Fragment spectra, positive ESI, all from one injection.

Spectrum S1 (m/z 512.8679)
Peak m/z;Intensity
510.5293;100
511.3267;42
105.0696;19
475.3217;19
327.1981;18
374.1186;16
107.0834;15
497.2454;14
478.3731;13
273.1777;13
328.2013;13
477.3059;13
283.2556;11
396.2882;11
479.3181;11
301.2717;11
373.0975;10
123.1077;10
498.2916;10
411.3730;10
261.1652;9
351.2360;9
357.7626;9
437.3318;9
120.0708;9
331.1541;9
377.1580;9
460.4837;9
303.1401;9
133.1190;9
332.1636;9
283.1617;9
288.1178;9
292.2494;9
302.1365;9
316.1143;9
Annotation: By mass alone: 105.0696 C8H9+. No confident formula. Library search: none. Elutes at 29.2 min.

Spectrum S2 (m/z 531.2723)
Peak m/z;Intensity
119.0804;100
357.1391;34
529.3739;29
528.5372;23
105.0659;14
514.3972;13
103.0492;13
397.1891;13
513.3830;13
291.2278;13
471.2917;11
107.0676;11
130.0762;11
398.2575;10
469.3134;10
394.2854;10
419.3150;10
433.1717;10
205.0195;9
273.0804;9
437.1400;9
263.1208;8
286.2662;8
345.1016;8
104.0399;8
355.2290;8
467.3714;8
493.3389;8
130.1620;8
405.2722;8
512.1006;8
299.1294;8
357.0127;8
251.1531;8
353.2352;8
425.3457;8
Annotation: By mass alone: 119.0804 C4H11N2O2+, 103.0492 C3H7N2O2+. No confident formula. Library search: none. Elutes at 29.1 min.

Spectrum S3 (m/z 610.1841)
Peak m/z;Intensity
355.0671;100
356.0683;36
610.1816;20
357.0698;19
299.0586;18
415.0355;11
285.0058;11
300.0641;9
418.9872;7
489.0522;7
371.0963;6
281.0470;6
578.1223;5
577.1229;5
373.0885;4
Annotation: Likely siloxane background ion. Estimated probability 0.95. Elutes at 29.0 min.

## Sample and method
Species: Bacteria (unidentified marine isolate)
Instrument: micrOTOF-Q II
Preparation in this study: Cultures in A1 liquid medium extracted with ethyl acetate; reverse phase C18 LC-MS on micrOTOF-Q II, electrospray positive mode.
Method: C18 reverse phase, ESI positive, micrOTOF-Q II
Medium: A1 liquid medium
Insecticidal activity class: C
Extract: ethyl acetate
Material: bacterial culture extract
Dataset: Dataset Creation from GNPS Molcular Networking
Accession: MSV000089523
